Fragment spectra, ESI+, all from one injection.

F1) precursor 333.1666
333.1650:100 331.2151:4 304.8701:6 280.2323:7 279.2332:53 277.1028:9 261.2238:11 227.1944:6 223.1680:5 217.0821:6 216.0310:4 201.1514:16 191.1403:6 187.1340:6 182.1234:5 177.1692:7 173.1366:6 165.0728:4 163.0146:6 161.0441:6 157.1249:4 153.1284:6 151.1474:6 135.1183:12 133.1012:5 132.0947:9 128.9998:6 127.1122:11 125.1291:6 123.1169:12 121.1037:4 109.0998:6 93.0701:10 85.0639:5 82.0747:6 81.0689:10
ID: Best ion formula, uncertain: C17H26NaO5+. This ion alone may not settle the call. tR 203 s.

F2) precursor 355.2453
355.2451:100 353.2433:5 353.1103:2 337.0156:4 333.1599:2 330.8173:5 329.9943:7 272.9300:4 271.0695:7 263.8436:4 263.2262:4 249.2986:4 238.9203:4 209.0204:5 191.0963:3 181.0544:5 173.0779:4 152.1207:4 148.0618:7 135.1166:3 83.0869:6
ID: Best ion formula, uncertain: C18H36NaO5+. This ion alone may not settle the call. tR 203 s.

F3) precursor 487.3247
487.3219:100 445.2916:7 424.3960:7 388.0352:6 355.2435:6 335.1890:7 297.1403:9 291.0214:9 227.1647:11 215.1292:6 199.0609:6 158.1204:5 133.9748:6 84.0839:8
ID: Best ion formula, uncertain: C24H48NaO8+. This ion alone may not settle the call. tR 208 s.

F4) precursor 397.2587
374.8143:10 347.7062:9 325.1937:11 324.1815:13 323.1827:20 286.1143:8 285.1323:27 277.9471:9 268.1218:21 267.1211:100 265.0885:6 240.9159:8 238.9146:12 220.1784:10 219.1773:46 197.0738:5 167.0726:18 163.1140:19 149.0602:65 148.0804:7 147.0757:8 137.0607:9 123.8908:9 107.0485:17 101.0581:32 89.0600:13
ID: Not annotated. tR 212 s.

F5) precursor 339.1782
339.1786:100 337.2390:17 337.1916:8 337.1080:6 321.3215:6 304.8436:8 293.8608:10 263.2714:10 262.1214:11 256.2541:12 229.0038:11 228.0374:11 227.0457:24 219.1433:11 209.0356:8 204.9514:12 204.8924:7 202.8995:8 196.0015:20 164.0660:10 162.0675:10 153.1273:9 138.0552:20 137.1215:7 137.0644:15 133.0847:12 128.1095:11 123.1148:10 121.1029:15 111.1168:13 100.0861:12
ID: Unknown. tR 216 s.

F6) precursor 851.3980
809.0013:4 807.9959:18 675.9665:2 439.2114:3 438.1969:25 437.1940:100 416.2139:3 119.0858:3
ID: Best ion formula, uncertain: C48H60NaO12+. tR 221 s.

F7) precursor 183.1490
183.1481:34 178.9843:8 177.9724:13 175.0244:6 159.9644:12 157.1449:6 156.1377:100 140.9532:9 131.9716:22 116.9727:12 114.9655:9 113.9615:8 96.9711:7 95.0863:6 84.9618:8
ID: C10H19N2O+; most likely C10H18N2O as [M+H]+. No structure assigned. A better scan would help confirm this. tR 239 s.
Peak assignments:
95.0863 C7H11+ (loss of C3H8N2O)
156.1377 C9H18NO+ (loss of HCN)
183.1481 C10H19N2O+ precursor

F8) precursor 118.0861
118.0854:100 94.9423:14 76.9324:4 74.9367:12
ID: Best ion formula, uncertain: C5H12NO2+. tR 241 s.

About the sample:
Mass spectrometer: maXis
This injection: run type: blank
Study: AMG 500 09202016
Repository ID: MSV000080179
